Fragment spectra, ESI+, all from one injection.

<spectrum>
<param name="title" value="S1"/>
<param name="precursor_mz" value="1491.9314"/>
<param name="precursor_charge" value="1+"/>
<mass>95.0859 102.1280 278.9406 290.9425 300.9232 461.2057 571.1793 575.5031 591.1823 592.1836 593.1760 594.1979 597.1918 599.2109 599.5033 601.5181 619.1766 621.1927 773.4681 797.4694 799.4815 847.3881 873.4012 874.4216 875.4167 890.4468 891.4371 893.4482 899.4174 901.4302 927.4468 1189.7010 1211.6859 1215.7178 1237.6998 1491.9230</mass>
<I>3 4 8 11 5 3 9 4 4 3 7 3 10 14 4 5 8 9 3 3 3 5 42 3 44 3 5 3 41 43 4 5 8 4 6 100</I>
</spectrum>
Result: Small ions: 102.1280 C6H16N+, 95.0859 C7H11+. RT 16.2 min. Energy setting: 25.

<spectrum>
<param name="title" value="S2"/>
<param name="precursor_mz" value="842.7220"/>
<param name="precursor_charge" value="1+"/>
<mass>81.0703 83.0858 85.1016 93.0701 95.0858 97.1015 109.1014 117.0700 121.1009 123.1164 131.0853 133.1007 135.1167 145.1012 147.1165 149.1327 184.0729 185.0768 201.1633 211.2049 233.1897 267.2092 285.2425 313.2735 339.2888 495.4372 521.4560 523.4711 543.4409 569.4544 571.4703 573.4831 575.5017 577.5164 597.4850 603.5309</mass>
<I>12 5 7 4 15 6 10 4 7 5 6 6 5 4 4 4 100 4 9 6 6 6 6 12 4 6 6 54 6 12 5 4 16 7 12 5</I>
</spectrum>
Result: Small ions: 121.1009 C9H13+, 109.1014 C8H13+, 95.0858 C7H11+, 85.1016 C6H13+, 81.0703 C6H9+. RT 16.5 min. Energy setting: 25.

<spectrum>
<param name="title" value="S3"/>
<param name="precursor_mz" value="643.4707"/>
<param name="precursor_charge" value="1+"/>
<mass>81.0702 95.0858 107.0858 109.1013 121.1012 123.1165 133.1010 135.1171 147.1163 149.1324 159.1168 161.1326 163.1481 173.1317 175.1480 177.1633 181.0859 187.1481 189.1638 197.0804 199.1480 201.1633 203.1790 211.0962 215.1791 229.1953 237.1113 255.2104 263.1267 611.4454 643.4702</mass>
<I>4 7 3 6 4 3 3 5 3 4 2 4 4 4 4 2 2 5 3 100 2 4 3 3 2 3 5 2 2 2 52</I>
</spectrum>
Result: Small ions: 109.1013 C8H13+, 95.0858 C7H11+. Candidate ion formulas, none certain: C43H63O4+ (91% of fragment height). The first would be C43H62O4 as [M+H]+. RT 16.4 min. Energy setting: 25.

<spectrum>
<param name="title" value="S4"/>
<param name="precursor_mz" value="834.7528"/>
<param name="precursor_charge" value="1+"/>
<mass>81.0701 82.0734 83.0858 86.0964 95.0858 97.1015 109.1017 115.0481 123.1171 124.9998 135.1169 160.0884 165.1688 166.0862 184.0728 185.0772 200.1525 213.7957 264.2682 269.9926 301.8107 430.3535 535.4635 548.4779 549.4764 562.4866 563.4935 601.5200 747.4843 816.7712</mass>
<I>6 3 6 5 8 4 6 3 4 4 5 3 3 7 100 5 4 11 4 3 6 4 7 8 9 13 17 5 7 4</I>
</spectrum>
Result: Small ions: 109.1017 C8H13+, 95.0858 C7H11+, 83.0858 C6H11+, 81.0701 C6H9+. RT 16.7 min. Energy setting: 25.

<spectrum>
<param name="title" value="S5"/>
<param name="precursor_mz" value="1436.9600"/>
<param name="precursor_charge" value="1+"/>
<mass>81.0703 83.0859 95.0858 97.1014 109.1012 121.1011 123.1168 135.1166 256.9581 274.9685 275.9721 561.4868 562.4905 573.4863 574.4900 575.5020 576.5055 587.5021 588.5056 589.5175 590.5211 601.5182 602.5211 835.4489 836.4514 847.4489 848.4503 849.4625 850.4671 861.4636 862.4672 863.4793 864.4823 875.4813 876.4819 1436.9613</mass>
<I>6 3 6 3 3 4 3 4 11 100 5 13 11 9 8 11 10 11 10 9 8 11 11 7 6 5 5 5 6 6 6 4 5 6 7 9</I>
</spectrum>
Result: Small ions: 95.0858 C7H11+, 81.0703 C6H9+. RT 16.2 min. Energy setting: 25.

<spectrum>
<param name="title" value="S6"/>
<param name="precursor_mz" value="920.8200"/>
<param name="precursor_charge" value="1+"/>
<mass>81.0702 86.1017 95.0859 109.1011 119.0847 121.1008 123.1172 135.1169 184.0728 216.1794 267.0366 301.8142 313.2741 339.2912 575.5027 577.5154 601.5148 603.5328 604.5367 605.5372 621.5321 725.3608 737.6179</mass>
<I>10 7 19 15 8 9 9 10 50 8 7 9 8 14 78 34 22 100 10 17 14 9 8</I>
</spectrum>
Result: Small ions: 135.1169 C10H15+, 121.1008 C9H13+, 109.1011 C8H13+, 95.0859 C7H11+, 81.0702 C6H9+. RT 16.0 min. Energy setting: 25.

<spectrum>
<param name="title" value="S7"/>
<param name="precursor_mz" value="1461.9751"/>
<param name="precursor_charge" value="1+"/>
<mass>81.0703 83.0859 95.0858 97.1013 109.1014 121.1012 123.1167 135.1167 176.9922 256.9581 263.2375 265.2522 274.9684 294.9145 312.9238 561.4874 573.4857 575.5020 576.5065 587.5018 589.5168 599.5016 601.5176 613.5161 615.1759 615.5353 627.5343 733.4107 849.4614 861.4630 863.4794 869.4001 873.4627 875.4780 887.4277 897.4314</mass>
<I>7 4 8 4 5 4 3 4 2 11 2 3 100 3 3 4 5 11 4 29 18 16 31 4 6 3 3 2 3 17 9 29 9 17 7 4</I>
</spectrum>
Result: Small ions: 109.1014 C8H13+, 95.0858 C7H11+, 81.0703 C6H9+. RT 16.3 min. Energy setting: 25.

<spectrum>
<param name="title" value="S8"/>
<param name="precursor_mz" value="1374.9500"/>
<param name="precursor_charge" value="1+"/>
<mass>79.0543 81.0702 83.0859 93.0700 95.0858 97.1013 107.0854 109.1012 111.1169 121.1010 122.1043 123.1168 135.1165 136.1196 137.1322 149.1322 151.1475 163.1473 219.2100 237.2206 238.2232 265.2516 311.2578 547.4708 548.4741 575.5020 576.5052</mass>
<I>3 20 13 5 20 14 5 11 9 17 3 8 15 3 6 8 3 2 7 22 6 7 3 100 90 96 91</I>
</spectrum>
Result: Composition C75H139O17P2+; not identified further. The selected precursor is its M+1 isotope peak. RT 15.9 min. Energy setting: 25.

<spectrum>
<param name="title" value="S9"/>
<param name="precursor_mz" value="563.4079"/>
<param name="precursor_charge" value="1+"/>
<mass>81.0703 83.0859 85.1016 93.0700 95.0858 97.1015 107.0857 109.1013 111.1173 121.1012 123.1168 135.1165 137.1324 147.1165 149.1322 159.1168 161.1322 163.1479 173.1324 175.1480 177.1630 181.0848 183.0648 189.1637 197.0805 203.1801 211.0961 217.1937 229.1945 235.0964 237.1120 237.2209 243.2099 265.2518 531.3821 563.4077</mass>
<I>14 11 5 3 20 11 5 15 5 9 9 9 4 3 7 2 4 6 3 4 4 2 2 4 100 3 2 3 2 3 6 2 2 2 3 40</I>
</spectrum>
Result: Small ions: 109.1013 C8H13+, 97.1015 C7H13+, 95.0858 C7H11+, 83.0859 C6H11+, 81.0703 C6H9+. Candidate ion formulas, none certain: C37H55O4+ (97% of fragment height); C29H59N2O6S+ (97% of fragment height). RT 16.4 min. Energy setting: 25.

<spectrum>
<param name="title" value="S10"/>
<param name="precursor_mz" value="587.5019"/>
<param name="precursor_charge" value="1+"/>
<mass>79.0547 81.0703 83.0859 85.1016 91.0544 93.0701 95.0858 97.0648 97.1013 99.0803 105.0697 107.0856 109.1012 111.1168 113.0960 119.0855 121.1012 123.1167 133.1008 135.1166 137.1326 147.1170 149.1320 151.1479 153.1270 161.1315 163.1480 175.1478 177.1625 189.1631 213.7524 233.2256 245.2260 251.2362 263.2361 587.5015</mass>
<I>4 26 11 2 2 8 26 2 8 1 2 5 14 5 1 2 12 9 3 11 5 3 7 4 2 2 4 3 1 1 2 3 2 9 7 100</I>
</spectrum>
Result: Best ion formula, uncertain: C38H67O4+. RT 15.9 min. Energy setting: 25.

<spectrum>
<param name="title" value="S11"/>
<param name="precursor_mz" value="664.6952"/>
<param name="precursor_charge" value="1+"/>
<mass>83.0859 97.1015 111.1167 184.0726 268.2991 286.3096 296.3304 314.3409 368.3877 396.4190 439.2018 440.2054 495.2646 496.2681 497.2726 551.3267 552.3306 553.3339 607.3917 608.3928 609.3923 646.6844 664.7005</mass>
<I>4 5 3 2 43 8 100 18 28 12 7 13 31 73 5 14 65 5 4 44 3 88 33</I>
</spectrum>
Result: Ion C44H90NO2+, likely [M+H]+ of C44H89NO2; structure open. RT 16.5 min. Energy setting: 25.

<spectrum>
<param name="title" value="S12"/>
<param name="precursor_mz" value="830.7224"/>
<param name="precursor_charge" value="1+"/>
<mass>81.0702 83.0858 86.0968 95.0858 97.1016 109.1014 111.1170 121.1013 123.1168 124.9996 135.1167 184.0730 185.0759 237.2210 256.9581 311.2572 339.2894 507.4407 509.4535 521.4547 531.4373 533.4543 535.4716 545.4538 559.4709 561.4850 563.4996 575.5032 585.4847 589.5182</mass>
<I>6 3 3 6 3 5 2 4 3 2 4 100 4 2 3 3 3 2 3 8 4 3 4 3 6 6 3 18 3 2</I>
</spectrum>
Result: Small ions: 95.0858 C7H11+, 81.0702 C6H9+. RT 16.6 min. Energy setting: 25.

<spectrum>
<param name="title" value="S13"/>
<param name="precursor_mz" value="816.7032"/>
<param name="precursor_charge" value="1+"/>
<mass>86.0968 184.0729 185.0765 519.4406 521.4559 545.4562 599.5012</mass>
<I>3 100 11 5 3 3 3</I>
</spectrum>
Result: Likely the lipid SM 42:1;O2 (C47H95N2O6P, [M+H]+). The selected precursor is its M+1 isotope peak. RT 16.1 min. Energy setting: 25.

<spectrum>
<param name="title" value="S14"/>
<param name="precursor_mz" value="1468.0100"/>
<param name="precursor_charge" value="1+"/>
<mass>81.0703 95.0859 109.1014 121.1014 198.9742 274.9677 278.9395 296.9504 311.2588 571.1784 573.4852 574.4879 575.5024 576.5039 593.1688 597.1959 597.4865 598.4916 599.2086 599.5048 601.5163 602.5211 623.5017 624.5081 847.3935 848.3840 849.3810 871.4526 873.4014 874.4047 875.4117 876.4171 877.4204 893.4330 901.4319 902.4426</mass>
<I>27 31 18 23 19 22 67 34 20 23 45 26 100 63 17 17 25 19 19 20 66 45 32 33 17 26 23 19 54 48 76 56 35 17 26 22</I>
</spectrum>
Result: Small ions: 121.1014 C9H13+, 109.1014 C8H13+, 95.0859 C7H11+, 81.0703 C6H9+. RT 16.1 min. Energy setting: 25.

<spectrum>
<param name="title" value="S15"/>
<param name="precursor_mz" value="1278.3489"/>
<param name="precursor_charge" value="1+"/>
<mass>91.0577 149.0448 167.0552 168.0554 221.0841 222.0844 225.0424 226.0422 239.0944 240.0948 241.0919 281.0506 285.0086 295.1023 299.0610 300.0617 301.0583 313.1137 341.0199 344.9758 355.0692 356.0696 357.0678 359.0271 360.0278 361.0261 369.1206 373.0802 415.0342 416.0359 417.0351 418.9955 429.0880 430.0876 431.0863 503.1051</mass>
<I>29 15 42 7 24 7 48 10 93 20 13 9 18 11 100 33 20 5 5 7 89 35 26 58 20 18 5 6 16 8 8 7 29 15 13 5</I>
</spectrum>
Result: Likely siloxane background ion. RT 16.7 min. Energy setting: 25.

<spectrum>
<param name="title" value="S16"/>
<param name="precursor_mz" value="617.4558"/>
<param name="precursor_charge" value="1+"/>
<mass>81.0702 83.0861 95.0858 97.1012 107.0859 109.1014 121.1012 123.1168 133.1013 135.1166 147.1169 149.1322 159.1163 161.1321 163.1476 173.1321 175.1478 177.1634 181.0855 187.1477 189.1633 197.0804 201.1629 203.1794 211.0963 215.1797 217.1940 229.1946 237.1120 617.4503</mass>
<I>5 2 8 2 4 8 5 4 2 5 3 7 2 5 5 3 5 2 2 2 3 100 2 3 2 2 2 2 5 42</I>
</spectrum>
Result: Small ions: 161.1321 C12H17+, 149.1322 C11H17+, 121.1012 C9H13+, 109.1014 C8H13+, 95.0858 C7H11+. Candidate ion formulas, none certain: C41H61O4+ (95% of fragment height). The first would be C41H60O4 as [M+H]+. RT 16.4 min. Energy setting: 25.

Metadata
Organism or sample type: Homo sapiens
Instrument: ABI Sciex 6600 TripleTOF
Material: Cultured cells
Genotype: circLARP2 knockout
Strain: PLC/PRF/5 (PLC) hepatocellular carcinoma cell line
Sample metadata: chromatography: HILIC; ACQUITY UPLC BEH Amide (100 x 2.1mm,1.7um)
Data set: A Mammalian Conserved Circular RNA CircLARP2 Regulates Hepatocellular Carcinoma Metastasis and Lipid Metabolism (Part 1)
